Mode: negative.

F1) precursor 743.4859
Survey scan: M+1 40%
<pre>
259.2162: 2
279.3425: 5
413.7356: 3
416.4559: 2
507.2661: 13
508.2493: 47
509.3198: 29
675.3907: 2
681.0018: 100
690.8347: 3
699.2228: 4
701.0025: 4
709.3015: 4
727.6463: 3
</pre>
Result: Best ion formula, uncertain: C40H72O10P-. This scan alone may not settle the call. Some main peaks are unassigned, so the spectrum may be mixed. Eluted at 85.5 min. CE 35.

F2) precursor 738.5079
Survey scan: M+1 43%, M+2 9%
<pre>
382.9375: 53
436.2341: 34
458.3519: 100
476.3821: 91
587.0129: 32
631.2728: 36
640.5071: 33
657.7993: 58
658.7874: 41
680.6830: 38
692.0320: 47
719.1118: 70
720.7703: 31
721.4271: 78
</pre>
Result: Best ion formula, uncertain: C41H73NO8P-. Some main peaks are unassigned, so the spectrum may be mixed. Eluted at 85.6 min. CE 35.

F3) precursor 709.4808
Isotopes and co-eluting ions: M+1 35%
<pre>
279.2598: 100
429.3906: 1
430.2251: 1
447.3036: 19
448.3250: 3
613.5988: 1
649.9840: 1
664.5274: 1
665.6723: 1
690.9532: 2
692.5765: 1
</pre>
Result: Best ion formula, uncertain: C40H70O8P-. This scan alone may not settle the call. Some main peaks are unassigned, so the spectrum may be mixed. Eluted at 85.8 min. CE 35.

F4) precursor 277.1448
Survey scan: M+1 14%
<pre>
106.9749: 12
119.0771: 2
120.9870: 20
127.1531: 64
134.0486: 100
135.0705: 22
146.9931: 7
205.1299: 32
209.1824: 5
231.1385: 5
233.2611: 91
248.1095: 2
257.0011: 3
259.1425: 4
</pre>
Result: Best ion formula, uncertain: C16H21O4-. This scan alone may not settle the call. Some main peaks are unassigned, so the spectrum may be mixed. Eluted at 85.8 min. CE 35.

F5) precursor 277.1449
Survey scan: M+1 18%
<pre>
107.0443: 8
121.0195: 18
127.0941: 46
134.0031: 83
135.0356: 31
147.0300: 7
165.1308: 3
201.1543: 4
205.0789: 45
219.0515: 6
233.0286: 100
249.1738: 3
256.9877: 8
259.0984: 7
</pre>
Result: Best ion formula, uncertain: C16H21O4-. This scan alone may not settle the call. Some main peaks are unassigned, so the spectrum may be mixed. Eluted at 85.9 min. CE 35.

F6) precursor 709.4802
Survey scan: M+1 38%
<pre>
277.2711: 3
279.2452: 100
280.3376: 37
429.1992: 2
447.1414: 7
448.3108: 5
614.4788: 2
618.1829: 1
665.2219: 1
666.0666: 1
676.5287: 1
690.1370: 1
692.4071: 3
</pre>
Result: [M-H]- of C40H71O8P; a weak lead is CCCCCC=CCC=CCCCCCCCC(=O)OCC(COP(=O)(O)OC)OC(=O)CCCCCCCC=CCC=CCCCCC or something close to it. This scan alone may not settle the call. Confidence 0.66. Eluted at 85.9 min. CE 35.

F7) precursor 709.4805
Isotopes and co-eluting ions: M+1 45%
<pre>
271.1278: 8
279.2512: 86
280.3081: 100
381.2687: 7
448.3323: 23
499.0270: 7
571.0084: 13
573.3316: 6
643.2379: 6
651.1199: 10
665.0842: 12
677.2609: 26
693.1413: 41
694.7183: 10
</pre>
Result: Best ion formula, uncertain: C40H70O8P-. This scan alone may not settle the call. Some main peaks are unassigned, so the spectrum may be mixed. Eluted at 86.2 min. CE 35.

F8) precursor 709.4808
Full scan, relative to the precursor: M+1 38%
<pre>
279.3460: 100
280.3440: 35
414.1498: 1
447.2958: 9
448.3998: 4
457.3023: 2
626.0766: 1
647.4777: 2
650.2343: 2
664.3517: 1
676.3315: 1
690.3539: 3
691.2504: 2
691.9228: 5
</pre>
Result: Best ion formula, uncertain: C40H70O8P-. This scan alone may not settle the call. Some main peaks are unassigned, so the spectrum may be mixed. Eluted at 86.3 min. CE 35.

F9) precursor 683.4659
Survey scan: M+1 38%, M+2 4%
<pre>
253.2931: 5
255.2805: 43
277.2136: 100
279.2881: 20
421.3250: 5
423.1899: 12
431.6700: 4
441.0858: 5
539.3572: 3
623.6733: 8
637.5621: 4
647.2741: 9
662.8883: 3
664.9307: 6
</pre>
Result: Best ion formula, uncertain: C38H68O8P-. Some main peaks are unassigned, so the spectrum may be mixed. Eluted at 86.3 min. CE 35.

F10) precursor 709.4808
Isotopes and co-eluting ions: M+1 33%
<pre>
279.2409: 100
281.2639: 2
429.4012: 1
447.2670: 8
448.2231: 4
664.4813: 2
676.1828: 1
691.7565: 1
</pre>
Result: Best ion formula, uncertain: C40H70O8P-. This scan alone may not settle the call. Some main peaks are unassigned, so the spectrum may be mixed. Eluted at 86.4 min. CE 35.

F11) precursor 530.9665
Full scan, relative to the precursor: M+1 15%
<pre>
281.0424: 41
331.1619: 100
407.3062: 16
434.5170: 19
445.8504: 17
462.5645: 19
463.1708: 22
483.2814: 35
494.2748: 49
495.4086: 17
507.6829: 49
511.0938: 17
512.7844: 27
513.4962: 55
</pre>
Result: Best ion formula, uncertain: C14H12O20P-. Some main peaks are unassigned, so the spectrum may be mixed. Eluted at 86.4 min. CE 35.

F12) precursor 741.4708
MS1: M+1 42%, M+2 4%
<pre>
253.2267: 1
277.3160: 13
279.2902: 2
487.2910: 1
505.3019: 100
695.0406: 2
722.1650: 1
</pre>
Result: Formula candidates: C40H70O10P- (score 0.72, explains 56%). If right, neutral C40H71O10P, [M-H]-. Eluted at 86.5 min. CE 35.

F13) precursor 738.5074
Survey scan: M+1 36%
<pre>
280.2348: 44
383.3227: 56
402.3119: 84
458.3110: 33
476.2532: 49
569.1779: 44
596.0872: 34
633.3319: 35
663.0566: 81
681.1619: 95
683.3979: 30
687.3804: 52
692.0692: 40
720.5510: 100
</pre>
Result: Best ion formula, uncertain: C41H73NO8P-. Some main peaks are unassigned, so the spectrum may be mixed. Eluted at 86.6 min. CE 35.

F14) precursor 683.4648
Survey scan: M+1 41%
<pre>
253.2043: 15
277.1731: 100
277.7791: 5
279.2255: 37
421.2134: 6
423.3019: 20 = C25H44O3P-
445.2075: 13
447.3863: 7 = C29H51O3-
622.9241: 9
625.4789: 6
637.1109: 9
647.3128: 8
663.0073: 11
667.7745: 10
</pre>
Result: Best ion formula, uncertain: C38H68O8P-. Confidence 0.54. Eluted at 86.8 min. CE 35.

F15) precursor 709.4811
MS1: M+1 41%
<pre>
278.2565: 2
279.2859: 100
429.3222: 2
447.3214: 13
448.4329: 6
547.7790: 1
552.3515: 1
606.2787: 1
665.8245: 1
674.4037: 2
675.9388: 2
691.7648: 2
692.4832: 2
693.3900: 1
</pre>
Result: Best ion formula, uncertain: C40H70O8P-. This scan alone may not settle the call. Some main peaks are unassigned, so the spectrum may be mixed. Eluted at 86.8 min. CE 35.

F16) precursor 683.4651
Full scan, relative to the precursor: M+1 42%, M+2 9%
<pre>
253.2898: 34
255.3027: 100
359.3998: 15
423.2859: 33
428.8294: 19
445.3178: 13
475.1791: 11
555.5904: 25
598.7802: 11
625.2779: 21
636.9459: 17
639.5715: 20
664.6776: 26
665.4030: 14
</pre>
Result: Best ion formula, uncertain: C38H68O8P-. Some main peaks are unassigned, so the spectrum may be mixed. Eluted at 86.9 min. CE 35.

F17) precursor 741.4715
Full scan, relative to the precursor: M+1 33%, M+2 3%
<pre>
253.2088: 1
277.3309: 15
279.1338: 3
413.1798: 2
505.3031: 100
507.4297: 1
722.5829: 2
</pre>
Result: Best ion formula, uncertain: C40H70O10P-. Eluted at 87.0 min. CE 35.

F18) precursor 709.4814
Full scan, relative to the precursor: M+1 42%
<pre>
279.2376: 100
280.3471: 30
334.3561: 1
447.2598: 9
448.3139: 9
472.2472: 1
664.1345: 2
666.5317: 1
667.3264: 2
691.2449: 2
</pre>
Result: Best ion formula, uncertain: C40H70O8P-. This scan alone may not settle the call. Some main peaks are unassigned, so the spectrum may be mixed. Eluted at 87.3 min. CE 35.

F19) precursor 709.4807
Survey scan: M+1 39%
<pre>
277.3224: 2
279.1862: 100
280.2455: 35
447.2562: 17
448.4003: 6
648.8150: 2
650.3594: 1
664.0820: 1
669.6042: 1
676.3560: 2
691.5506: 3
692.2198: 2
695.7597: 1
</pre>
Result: Best ion formula, uncertain: C40H70O8P-. This scan alone may not settle the call. Eluted at 87.3 min. CE 35.

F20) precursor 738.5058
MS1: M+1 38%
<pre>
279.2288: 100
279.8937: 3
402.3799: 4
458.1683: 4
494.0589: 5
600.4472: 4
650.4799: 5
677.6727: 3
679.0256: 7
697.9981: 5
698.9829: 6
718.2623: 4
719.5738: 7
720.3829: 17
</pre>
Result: Best ion formula, uncertain: C41H73NO8P-. Some main peaks are unassigned, so the spectrum may be mixed. Eluted at 87.4 min. CE 35.

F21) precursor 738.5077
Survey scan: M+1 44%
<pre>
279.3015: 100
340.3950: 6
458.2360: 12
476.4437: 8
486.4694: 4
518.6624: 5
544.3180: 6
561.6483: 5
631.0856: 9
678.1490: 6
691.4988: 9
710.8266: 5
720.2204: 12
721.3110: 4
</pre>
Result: Best ion formula, uncertain: C41H73NO8P-. Some main peaks are unassigned, so the spectrum may be mixed. Eluted at 87.5 min. CE 35.

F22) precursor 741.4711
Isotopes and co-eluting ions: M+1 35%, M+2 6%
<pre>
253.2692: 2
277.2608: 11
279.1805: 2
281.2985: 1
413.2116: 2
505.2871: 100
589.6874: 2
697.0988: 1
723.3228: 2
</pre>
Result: No annotation. Eluted at 87.5 min. CE 35.

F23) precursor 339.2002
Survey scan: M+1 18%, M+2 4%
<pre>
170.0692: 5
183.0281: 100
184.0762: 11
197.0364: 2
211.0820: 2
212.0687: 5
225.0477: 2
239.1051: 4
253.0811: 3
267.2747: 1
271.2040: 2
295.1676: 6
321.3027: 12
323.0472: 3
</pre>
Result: Formula candidates: C19H31O3S- (score 0.17, explains 28%). Eluted at 87.5 min. CE 35.

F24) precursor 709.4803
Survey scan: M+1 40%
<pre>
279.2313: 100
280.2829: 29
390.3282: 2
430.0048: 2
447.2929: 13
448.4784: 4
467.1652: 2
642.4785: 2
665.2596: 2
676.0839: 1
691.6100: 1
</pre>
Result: Best ion formula, uncertain: C40H70O8P-. This scan alone may not settle the call. Eluted at 87.7 min. CE 35.

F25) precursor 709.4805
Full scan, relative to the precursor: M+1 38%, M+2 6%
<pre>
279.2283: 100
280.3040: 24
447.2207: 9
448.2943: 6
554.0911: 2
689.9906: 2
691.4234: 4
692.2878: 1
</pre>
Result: Best ion formula, uncertain: C40H70O8P-. This scan alone may not settle the call. Some main peaks are unassigned, so the spectrum may be mixed. Eluted at 87.8 min. CE 35.

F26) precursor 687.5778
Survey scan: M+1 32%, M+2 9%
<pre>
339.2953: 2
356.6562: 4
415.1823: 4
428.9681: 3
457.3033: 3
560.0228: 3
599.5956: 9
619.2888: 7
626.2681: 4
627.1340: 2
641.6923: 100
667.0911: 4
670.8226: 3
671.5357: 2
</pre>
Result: Best ion formula, uncertain: C40H79O8-. Some main peaks are unassigned, so the spectrum may be mixed. Eluted at 88.0 min. CE 35.

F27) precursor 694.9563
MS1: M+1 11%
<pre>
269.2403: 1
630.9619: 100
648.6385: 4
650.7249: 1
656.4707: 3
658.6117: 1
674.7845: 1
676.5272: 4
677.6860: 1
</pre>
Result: Likely inorganic or metal-containing ion. Confidence 0.65. Eluted at 88.2 min. CE 35.

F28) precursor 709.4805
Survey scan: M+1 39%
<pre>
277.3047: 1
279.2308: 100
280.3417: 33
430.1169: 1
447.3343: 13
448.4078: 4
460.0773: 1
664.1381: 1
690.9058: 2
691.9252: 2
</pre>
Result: Best ion formula, uncertain: C40H70O8P-. Eluted at 88.3 min. CE 35.

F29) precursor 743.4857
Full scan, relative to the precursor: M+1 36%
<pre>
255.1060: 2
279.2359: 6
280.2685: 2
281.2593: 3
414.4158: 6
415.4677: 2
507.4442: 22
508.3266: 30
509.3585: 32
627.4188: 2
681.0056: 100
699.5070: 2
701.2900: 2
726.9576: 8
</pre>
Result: Best ion formula, uncertain: C40H72O10P-. Some main peaks are unassigned, so the spectrum may be mixed. Eluted at 88.3 min. CE 35.

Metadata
MS platform: LTQ-FT (Thermo Fisher Scientific)
Run details: blank injection
Dataset: LC-MS analysis of parsley
